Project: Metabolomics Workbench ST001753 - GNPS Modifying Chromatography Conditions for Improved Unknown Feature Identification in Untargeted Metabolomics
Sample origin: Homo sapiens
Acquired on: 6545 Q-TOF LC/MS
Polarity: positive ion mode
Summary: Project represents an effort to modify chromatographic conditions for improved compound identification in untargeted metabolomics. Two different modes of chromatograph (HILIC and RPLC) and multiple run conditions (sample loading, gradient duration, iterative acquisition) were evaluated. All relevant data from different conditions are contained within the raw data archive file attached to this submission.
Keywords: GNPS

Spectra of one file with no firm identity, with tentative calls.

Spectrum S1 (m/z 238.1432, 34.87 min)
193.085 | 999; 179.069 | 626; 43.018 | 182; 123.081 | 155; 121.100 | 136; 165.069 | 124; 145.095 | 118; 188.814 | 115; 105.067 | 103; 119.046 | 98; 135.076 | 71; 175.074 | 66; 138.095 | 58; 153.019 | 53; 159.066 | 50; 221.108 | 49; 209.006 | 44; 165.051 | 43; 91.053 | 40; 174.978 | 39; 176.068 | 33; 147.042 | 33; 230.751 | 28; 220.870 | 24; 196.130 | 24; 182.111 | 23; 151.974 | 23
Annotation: Neutral losses: C2H7N to 193.085, C3H9N to 179.069. Fragments with one fitting formula: 43.018 C2H3O+. No confident formula. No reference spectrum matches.

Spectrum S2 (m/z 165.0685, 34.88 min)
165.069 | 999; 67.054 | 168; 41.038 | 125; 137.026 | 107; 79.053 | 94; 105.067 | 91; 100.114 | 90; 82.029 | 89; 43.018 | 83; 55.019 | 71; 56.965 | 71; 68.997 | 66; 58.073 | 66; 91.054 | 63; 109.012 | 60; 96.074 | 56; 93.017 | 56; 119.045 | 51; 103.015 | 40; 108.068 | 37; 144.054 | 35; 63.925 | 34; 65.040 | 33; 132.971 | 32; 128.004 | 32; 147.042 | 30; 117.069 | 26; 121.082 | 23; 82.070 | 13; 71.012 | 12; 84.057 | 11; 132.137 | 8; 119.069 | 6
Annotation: Fragments with one fitting formula: 91.054 C7H7+, 41.038 C3H5+. No confident formula. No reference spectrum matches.

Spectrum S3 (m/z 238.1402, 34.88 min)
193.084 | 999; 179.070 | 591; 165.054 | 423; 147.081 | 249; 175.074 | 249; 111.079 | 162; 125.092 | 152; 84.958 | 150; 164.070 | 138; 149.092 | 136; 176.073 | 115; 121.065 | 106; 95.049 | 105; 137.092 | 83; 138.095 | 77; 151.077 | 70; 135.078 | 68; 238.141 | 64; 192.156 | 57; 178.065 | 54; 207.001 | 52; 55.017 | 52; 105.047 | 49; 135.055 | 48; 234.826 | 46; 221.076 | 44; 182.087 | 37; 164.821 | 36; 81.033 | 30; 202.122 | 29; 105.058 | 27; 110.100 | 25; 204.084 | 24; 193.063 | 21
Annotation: Fragments with one fitting formula: 149.092 C5H13N2O3+. No confident formula. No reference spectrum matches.

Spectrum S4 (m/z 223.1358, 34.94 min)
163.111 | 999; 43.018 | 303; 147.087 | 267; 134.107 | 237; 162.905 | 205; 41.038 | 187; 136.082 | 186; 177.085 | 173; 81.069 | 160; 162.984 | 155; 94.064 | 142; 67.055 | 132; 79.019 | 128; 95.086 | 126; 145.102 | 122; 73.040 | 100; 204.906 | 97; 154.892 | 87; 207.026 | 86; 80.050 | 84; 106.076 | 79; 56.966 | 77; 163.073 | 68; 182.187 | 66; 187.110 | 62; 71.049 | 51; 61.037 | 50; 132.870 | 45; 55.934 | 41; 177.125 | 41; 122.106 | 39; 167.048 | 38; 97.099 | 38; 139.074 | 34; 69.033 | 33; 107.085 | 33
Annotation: No confident formula. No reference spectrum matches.

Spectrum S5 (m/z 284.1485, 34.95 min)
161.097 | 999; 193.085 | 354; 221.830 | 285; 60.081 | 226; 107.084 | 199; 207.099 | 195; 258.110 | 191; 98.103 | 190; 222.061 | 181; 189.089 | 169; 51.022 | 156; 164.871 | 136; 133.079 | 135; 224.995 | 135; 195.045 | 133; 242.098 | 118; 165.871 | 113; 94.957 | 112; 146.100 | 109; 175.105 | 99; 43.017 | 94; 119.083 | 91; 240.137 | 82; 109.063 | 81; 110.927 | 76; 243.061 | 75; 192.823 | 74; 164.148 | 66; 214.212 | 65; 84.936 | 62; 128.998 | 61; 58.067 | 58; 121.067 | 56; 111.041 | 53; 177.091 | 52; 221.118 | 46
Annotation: Neutral losses: C3H9NO2 to 193.085. Fragments with one fitting formula: 43.017 C2H3O+. No confident formula. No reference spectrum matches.

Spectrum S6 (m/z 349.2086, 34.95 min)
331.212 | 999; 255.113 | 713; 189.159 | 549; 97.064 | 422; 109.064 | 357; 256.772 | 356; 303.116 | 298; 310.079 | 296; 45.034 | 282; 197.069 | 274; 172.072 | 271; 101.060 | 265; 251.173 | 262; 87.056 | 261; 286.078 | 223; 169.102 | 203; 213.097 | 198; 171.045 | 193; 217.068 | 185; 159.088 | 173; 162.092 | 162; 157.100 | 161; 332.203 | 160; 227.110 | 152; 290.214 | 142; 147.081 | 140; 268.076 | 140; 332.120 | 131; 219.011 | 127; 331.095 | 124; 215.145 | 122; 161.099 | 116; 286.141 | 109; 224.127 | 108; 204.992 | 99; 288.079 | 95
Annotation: Fragments with one fitting formula: 172.072 C6H10N3O3+, 109.064 C7H9O+, 101.060 C5H9O2+, 97.064 C6H9O+, 45.034 C2H5O+. No confident formula. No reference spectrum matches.

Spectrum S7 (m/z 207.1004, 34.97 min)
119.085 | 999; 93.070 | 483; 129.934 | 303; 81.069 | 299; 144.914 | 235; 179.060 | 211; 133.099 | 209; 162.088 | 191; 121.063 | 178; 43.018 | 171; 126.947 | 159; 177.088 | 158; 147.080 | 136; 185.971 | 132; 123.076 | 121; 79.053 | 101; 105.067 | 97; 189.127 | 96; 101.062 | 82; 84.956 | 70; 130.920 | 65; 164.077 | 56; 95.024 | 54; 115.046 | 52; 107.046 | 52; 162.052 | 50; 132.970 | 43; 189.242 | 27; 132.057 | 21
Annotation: Neutral losses: C2H4O2 to 147.080, C2H2O3 to 133.099. Fragments with one fitting formula: 119.085 C9H11+, 93.070 C7H9+, 43.018 C2H3O+. No confident formula. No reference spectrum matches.

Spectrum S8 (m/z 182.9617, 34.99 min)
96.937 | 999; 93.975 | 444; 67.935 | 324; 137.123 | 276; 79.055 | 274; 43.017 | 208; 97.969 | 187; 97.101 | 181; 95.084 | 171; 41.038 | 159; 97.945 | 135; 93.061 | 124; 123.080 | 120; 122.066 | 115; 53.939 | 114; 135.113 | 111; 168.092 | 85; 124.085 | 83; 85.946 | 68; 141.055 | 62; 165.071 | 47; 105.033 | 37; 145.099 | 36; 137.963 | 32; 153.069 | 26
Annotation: No confident formula. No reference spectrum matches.

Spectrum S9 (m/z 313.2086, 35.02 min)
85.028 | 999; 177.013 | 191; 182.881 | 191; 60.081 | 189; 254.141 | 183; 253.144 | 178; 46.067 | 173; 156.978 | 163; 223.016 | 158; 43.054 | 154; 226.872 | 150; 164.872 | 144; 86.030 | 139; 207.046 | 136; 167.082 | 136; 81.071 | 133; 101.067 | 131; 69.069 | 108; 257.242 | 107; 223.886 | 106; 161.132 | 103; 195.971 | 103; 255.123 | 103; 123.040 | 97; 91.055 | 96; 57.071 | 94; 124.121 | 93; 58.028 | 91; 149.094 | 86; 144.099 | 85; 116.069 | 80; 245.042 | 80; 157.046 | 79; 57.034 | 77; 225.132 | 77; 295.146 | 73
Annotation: Fragments with one fitting formula: 85.028 C4H5O2+, 60.081 C3H10N+, 58.028 C2H4NO+, 43.054 C3H7+. No confident formula. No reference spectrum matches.

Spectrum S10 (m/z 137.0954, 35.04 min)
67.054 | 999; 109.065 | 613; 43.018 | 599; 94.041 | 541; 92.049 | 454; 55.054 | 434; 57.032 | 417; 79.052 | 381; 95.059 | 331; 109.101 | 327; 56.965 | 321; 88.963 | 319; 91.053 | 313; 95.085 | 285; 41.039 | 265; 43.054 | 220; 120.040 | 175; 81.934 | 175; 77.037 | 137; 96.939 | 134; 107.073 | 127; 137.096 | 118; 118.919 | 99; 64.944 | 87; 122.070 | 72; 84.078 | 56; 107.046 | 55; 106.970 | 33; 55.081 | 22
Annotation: Neutral losses: CO to 109.101, C2H2O to 95.085, C2H6O to 91.053. Fragments with one fitting formula: 109.101 C8H13+, 95.085 C7H11+, 92.049 C6H6N+, 67.054 C5H7+, 55.054 C4H7+, 43.054 C3H7+, 41.039 C3H5+. No confident formula. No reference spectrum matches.

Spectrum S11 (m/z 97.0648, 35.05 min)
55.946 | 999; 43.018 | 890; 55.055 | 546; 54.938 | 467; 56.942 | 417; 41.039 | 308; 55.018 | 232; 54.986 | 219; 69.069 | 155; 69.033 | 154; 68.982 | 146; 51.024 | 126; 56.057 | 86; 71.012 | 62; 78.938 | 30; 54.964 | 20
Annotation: Likely formula C6H8O ([M+H]+, ion C6H9O+).

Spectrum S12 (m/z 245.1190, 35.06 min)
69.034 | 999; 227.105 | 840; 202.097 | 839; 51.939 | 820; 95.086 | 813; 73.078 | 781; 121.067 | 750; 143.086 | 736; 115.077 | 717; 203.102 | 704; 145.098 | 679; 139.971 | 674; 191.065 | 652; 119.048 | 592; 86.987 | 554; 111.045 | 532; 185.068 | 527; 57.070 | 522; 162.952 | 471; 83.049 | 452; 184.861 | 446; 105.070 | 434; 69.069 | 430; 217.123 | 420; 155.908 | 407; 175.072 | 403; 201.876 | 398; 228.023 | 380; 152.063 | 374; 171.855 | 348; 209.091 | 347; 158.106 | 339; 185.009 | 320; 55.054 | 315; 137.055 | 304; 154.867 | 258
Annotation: Neutral losses: CO to 217.123. Fragments with one fitting formula: 143.086 C11H11+, 105.070 C8H9+, 83.049 C5H7O+, 55.054 C4H7+. No confident formula. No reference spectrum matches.

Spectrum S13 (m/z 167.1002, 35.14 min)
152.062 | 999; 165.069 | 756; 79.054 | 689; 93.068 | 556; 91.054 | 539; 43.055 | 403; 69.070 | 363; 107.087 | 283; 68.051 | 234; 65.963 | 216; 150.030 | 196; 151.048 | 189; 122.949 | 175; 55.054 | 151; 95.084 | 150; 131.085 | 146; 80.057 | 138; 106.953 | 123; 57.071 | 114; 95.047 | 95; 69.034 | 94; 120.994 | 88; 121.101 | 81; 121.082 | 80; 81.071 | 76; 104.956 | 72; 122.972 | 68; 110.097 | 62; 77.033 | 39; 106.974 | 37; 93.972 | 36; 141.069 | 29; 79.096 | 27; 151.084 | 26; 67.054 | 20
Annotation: No confident formula. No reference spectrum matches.

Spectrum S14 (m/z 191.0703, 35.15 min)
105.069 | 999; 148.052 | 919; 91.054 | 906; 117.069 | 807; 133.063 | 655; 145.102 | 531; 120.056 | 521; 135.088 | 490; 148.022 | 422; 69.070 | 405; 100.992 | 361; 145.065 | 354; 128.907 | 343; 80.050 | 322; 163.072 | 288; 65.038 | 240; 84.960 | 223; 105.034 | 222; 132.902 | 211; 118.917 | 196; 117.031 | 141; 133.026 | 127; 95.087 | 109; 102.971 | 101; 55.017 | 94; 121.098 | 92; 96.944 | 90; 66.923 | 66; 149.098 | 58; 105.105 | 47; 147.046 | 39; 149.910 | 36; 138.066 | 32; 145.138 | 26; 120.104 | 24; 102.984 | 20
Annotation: The ion is C11H11O3+.

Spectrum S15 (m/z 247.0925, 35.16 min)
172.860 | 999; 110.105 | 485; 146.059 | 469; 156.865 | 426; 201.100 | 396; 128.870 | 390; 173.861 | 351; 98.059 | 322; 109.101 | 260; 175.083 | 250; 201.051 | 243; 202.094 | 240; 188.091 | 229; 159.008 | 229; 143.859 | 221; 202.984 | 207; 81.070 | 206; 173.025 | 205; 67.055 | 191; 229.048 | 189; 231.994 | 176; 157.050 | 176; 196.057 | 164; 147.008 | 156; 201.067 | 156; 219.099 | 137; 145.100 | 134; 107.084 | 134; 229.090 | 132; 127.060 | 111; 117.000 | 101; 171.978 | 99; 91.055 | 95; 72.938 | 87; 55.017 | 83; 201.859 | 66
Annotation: Neutral losses: C2H6O to 201.051. Fragments with one fitting formula: 157.050 C8H5N4+, 109.101 C8H13+, 81.070 C6H9+, 67.055 C5H7+. No confident formula. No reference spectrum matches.

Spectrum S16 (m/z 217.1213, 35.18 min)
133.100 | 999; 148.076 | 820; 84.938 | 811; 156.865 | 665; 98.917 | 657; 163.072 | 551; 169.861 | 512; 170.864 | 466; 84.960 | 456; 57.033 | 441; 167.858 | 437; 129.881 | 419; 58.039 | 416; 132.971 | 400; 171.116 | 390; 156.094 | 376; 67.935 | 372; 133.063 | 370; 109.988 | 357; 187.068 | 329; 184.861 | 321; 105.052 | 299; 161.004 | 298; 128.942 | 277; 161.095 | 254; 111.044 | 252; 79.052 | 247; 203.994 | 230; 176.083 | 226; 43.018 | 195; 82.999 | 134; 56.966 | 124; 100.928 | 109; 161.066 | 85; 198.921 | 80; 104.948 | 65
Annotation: Neutral losses: CH2O2 to 171.116. Fragments with one fitting formula: 171.116 C13H15+, 111.044 C6H7O2+, 57.033 C3H5O+. No confident formula. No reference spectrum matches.
